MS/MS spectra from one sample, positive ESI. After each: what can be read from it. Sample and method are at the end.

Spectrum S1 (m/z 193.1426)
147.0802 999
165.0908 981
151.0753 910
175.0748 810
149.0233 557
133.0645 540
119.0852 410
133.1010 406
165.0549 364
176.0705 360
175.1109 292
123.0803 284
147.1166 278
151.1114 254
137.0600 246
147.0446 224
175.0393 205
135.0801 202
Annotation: Ion formula probably C9H21O4+. The call may need more than this one scan. Observed at 3.8 min.

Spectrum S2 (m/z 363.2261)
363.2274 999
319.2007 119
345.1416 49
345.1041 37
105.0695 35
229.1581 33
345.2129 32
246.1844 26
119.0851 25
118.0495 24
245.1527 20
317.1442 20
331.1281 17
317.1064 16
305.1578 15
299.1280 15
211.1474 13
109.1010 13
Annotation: Ion formula probably C20H31N2O4+. Confidence 0.65. Observed at 3.8 min.
Assigned peaks: 105.0695: C8H9+; 109.1010: C8H13+; 118.0495: C4H8NO3+; 119.0851: C9H11+; 211.1474: C16H19+; 229.1581: C16H21O+; 245.1527: C16H21O2+; 246.1844: C16H24NO+; 319.2007: C18H27N2O3+ (loss of C2H4O); 363.2274: C20H31N2O4+ precursor

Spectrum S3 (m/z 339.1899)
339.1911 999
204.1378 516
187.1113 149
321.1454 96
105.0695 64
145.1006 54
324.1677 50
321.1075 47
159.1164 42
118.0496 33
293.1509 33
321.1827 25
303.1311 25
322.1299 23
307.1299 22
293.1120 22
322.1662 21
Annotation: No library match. Formula candidates: C17H27N2O5+ (score 0.94, explains 54%). Top candidate: [M+H]+ of C17H26N2O5. Under C17H27N2O5+: peaks explained: 204.1378 C13H18NO+, 187.1113 C13H15O+, 159.1164 C12H15+, 145.1006 C11H13+, 118.0496 C4H8NO3+, 105.0695 C8H9+. Observed at 3.8 min.

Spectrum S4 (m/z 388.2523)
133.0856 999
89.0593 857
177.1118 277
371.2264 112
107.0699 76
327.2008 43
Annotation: [M+NH4]+ of C16H34O9, probably Octaethylene glycol, OCCOCCOCCOCCOCCOCCOCCOCCO. Likely class: Organooxygen compounds. Confidence 0.90. Observed at 3.9 min.
Candidates for C16H34O9 [M+NH4]+, with the chance of each: 0.90 Octaethylene glycol, OCCOCCOCCOCCOCCOCCOCCOCCO; 0.10 none of these
Assigned peaks: 89.0593: C4H9O2+ (*CCOCCO); 107.0699: C4H11O3+ (*OCCOCCO); 133.0856: C6H13O3+ (*CCOCCOCCO); 177.1118: C8H17O4+ (*CCOCCOCCOCCO); 327.2008: C14H31O8+ (*OCCOCCOCCOCCOCCOCCOCCO); 371.2264: C16H35O9+ (loss of NH3)

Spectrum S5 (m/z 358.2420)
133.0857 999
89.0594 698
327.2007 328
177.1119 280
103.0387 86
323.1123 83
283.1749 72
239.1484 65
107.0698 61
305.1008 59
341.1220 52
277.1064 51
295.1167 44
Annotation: Ion C15H36NO8+, likely [M+NH4]+ of C15H32O8; structure open. Likely class: Organooxygen compounds. Confidence 0.82. Observed at 3.9 min.
Candidates for C15H32O8 [M+NH4]+, with the chance of each: 0.30 COCCOCCOCCOCCOCCOCCOCCO; 0.06 OCCCOCCOCCOCCOCCOCCOCCO; 0.04 CC(O)COCCOCCOCCOCCOCCOCCO; 0.60 none of these
Assigned peaks: 89.0594: C4H9O2+; 103.0387: C4H7O3+; 107.0698: C4H11O3+; 133.0857: C6H13O3+; 177.1119: C8H17O4+; 239.1484: C10H23O6+; 283.1749: C12H27O7+ (loss of C3H9NO); 327.2007: C14H31O8+ (loss of CH5N)

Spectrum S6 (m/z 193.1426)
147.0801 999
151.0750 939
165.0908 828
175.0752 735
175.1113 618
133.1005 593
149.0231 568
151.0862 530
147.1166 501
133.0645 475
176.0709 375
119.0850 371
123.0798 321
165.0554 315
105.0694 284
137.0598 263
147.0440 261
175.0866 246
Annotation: Ion formula probably C9H21O4+. The call may need more than this one scan. Observed at 4.0 min.

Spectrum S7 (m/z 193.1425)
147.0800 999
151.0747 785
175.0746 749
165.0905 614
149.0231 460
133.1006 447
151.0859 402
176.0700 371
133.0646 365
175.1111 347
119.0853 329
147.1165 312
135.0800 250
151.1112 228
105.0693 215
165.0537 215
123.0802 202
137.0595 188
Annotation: Ion formula probably C9H21O4+. The call may need more than this one scan. Observed at 4.0 min.

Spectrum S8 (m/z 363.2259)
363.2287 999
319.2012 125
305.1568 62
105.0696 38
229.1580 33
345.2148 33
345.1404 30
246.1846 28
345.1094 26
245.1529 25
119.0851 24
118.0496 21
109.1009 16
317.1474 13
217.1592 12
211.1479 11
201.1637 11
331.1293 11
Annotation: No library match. Formula: undetermined. Low-mass fragments fit 119.0851 C9H11+, 118.0496 C4H8NO3+, 109.1009 C8H13+, 105.0696 C8H9+. Observed at 4.0 min.

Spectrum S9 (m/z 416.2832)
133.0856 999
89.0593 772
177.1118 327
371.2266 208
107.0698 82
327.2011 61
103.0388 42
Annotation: Ion C18H42NO9+, likely [M+NH4]+ of C18H38O9; structure open. Likely class: Organooxygen compounds. Confidence 0.83. Observed at 4.2 min.
Candidates for C18H38O9 [M+NH4]+, with the chance of each: 0.41 3,6,9,12,15,18,21,24-octaoxahexacosan-1-ol, CCOCCOCCOCCOCCOCCOCCOCCOCCO; 0.59 none of these
Assigned peaks: 89.0593: C4H9O2+; 103.0388: C4H7O3+; 107.0698: C4H11O3+; 133.0856: C6H13O3+; 177.1118: C8H17O4+; 327.2011: C14H31O8+ (loss of C4H11NO); 371.2266: C16H35O9+ (loss of C2H7N)

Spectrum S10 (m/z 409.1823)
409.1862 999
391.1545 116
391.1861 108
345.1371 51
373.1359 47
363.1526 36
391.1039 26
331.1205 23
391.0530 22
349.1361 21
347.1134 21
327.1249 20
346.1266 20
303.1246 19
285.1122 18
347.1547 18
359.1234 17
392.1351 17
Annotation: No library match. Formula: undetermined. Observed at 4.2 min.

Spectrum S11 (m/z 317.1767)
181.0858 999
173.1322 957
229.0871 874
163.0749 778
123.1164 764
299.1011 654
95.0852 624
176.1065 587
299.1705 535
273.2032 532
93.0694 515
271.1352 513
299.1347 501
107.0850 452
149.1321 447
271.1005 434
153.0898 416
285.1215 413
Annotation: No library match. Formula: undetermined. Neutral losses: C2H6O to 271.1352. Low-mass fragments fit 173.1322 C13H17+, 149.1321 C11H17+, 123.1164 C9H15+, 107.0850 C8H11+, 95.0852 C7H11+, 93.0694 C7H9+. Observed at 4.3 min.

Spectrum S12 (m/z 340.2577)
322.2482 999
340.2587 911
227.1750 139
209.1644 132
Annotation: [M+H]+ of C18H33N3O3, probably O=C1CCCCCNC(=O)CCCCCNC(=O)CCCCCN1. Confidence 0.75. Observed at 4.3 min.
Candidates for C18H33N3O3 [M+H]+, with the chance of each: 0.75 O=C1CCCCCNC(=O)CCCCCNC(=O)CCCCCN1; 0.25 none of these
Assigned peaks: 209.1644: C12H21N2O+; 227.1750: C12H23N2O2+; 322.2482: C18H32N3O2+ (loss of H2O); 340.2587: C18H34N3O3+ precursor

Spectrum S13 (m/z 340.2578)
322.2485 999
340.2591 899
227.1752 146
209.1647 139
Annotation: [M+H]+ of C18H33N3O3, probably O=C1CCCCCNC(=O)CCCCCNC(=O)CCCCCN1. Likely class: Lactams. Confidence 0.75. Observed at 4.3 min.
Candidates for C18H33N3O3 [M+H]+, with the chance of each: 0.75 O=C1CCCCCNC(=O)CCCCCNC(=O)CCCCCN1; 0.25 none of these
Assigned peaks: 209.1647: C12H21N2O+; 227.1752: C12H23N2O2+; 322.2485: C18H32N3O2+ (loss of H2O); 340.2591: C18H34N3O3+ precursor

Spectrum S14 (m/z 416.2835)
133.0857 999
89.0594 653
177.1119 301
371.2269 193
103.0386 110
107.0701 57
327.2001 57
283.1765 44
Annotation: Ion C18H42NO9+, likely [M+NH4]+ of C18H38O9; structure open. Likely class: Organooxygen compounds. Confidence 0.82. Observed at 4.4 min.
Candidates for C18H38O9 [M+NH4]+, with the chance of each: 0.41 3,6,9,12,15,18,21,24-octaoxahexacosan-1-ol, CCOCCOCCOCCOCCOCCOCCOCCOCCO; 0.59 none of these
Assigned peaks: 89.0594: C4H9O2+; 103.0386: C4H7O3+; 107.0701: C4H11O3+; 133.0857: C6H13O3+; 177.1119: C8H17O4+; 327.2001: C14H31O8+ (loss of C4H11NO); 371.2269: C16H35O9+ (loss of C2H7N)

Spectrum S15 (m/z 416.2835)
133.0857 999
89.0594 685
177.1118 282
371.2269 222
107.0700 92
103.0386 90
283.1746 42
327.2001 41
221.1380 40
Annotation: Ion C18H42NO9+, likely [M+NH4]+ of C18H38O9; structure open. Likely class: Organooxygen compounds. Confidence 0.83. Observed at 4.4 min.
Candidates for C18H38O9 [M+NH4]+, with the chance of each: 0.41 3,6,9,12,15,18,21,24-octaoxahexacosan-1-ol, CCOCCOCCOCCOCCOCCOCCOCCOCCO; 0.59 none of these
Assigned peaks: 89.0594: C4H9O2+; 103.0386: C4H7O3+; 107.0700: C4H11O3+; 133.0857: C6H13O3+; 177.1118: C8H17O4+; 221.1380: C10H21O5+; 283.1746: C12H27O7+; 327.2001: C14H31O8+ (loss of C4H11NO); 371.2269: C16H35O9+ (loss of C2H7N)

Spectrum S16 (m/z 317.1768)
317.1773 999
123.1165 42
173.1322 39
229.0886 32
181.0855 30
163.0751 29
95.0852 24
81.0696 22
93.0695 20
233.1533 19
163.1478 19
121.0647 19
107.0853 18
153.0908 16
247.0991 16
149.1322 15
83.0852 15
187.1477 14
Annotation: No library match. Formula candidates: C16H29O4S+ (score 0.41, explains 100%). Low-mass fragments fit 173.1322 C13H17+, 163.1478 C12H19+, 153.0908 C9H13O2+, 149.1322 C11H17+, 123.1165 C9H15+, 107.0853 C8H11+, 95.0852 C7H11+, 93.0695 C7H9+, 83.0852 C6H11+, 81.0696 C6H9+. Observed at 4.4 min.

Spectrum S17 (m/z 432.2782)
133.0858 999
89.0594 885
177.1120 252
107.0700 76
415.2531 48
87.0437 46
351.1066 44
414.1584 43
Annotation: [M+NH4]+ of C18H38O10, probably Nonaethylene glycol, OCCOCCOCCOCCOCCOCCOCCOCCOCCO. Likely class: Organooxygen compounds. Confidence 0.86. Observed at 4.5 min.
Candidates for C18H38O10 [M+NH4]+, with the chance of each: 0.86 Nonaethylene glycol, OCCOCCOCCOCCOCCOCCOCCOCCOCCO; 0.14 none of these
Assigned peaks: 87.0437: C4H7O2+; 89.0594: C4H9O2+ (*CCOCCO); 107.0700: C4H11O3+ (*OCCOCCO); 133.0858: C6H13O3+ (*CCOCCOCCO); 177.1120: C8H17O4+ (*CCOCCOCCOCCO); 415.2531: C18H39O10+ (loss of NH3)

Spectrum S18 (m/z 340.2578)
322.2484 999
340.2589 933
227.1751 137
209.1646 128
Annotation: [M+H]+ of C18H33N3O3, probably O=C1CCCCCNC(=O)CCCCCNC(=O)CCCCCN1. Likely class: Lactams. Confidence 0.75. Observed at 4.5 min.
Candidates for C18H33N3O3 [M+H]+, with the chance of each: 0.75 O=C1CCCCCNC(=O)CCCCCNC(=O)CCCCCN1; 0.25 none of these
Assigned peaks: 209.1646: C12H21N2O+; 227.1751: C12H23N2O2+; 322.2484: C18H32N3O2+ (loss of H2O); 340.2589: C18H34N3O3+ precursor

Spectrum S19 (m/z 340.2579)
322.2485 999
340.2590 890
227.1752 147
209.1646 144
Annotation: [M+H]+ of C18H33N3O3, probably O=C1CCCCCNC(=O)CCCCCNC(=O)CCCCCN1. Likely class: Lactams. Confidence 0.75. Observed at 4.5 min.
Candidates for C18H33N3O3 [M+H]+, with the chance of each: 0.75 O=C1CCCCCNC(=O)CCCCCNC(=O)CCCCCN1; 0.25 none of these
Assigned peaks: 209.1646: C12H21N2O+; 227.1752: C12H23N2O2+; 322.2485: C18H32N3O2+ (loss of H2O); 340.2590: C18H34N3O3+ precursor

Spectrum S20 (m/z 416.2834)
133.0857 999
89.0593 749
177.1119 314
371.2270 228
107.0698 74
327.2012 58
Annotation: Ion C18H42NO9+, likely [M+NH4]+ of C18H38O9; structure open. Confidence 0.84. Observed at 4.6 min.
Candidates for C18H38O9 [M+NH4]+, with the chance of each: 0.41 3,6,9,12,15,18,21,24-octaoxahexacosan-1-ol, CCOCCOCCOCCOCCOCCOCCOCCOCCO; 0.59 none of these
Assigned peaks: 89.0593: C4H9O2+; 107.0698: C4H11O3+; 133.0857: C6H13O3+; 177.1119: C8H17O4+; 327.2012: C14H31O8+ (loss of C4H11NO); 371.2270: C16H35O9+ (loss of C2H7N)

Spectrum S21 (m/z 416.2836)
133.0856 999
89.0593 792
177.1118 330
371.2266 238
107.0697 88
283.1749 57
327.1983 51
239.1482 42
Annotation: Ion C18H42NO9+, likely [M+NH4]+ of C18H38O9; structure open. Likely class: Organooxygen compounds. Confidence 0.84. Observed at 4.6 min.
Candidates for C18H38O9 [M+NH4]+, with the chance of each: 0.41 3,6,9,12,15,18,21,24-octaoxahexacosan-1-ol, CCOCCOCCOCCOCCOCCOCCOCCOCCO; 0.59 none of these
Assigned peaks: 89.0593: C4H9O2+; 107.0697: C4H11O3+; 133.0856: C6H13O3+; 177.1118: C8H17O4+; 239.1482: C10H23O6+; 283.1749: C12H27O7+; 371.2266: C16H35O9+ (loss of C2H7N)

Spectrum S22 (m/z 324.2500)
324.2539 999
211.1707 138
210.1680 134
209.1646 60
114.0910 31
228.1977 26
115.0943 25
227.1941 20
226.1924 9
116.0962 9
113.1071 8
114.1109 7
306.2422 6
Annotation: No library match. Formula: undetermined. Low-mass fragments fit 114.0910 C6H12NO+, 113.1071 C6H13N2+. Observed at 4.6 min.

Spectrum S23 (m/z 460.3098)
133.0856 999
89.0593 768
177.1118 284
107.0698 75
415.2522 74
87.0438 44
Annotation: Tentatively PEG-10EO, CCOCCOCCOCCOCCOCCOCCOCCOCCOCCO (C20H42O10, [M+NH4]+). Confidence 0.54. Observed at 4.6 min.
Candidates for C20H42O10 [M+NH4]+, with the chance of each: 0.54 PEG-10EO, CCOCCOCCOCCOCCOCCOCCOCCOCCOCCO; 0.46 none of these
Assigned peaks: 87.0438: C4H7O2+; 89.0593: C4H9O2+; 107.0698: C4H11O3+; 133.0856: C6H13O3+; 177.1118: C8H17O4+; 415.2522: C18H39O10+ (loss of C2H7N)

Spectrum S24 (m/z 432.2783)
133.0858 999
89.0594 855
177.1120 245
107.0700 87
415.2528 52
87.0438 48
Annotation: [M+NH4]+ of C18H38O10, probably Nonaethylene glycol, OCCOCCOCCOCCOCCOCCOCCOCCOCCO. Likely class: Organooxygen compounds. Confidence 0.88. Observed at 4.7 min.
Candidates for C18H38O10 [M+NH4]+, with the chance of each: 0.88 Nonaethylene glycol, OCCOCCOCCOCCOCCOCCOCCOCCOCCO; 0.12 none of these
Assigned peaks: 87.0438: C4H7O2+; 89.0594: C4H9O2+ (*CCOCCO); 107.0700: C4H11O3+ (*OCCOCCO); 133.0858: C6H13O3+ (*CCOCCOCCO); 177.1120: C8H17O4+ (*CCOCCOCCOCCO); 415.2528: C18H39O10+ (loss of NH3)

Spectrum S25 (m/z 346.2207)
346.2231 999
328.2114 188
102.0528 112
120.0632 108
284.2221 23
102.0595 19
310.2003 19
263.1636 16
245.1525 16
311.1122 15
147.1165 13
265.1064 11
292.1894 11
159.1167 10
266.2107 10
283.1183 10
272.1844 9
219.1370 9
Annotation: Ion C17H32NO6+, likely [M+H]+ of C17H31NO6; structure open. Observed at 4.7 min.

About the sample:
Source given for the study: environmental samples
MS platform: LTQ Orbitrap Elite
Material: bulk seawater dissolved organic matter
Extract: solid phase extraction, PPL 200 mg
Dataset: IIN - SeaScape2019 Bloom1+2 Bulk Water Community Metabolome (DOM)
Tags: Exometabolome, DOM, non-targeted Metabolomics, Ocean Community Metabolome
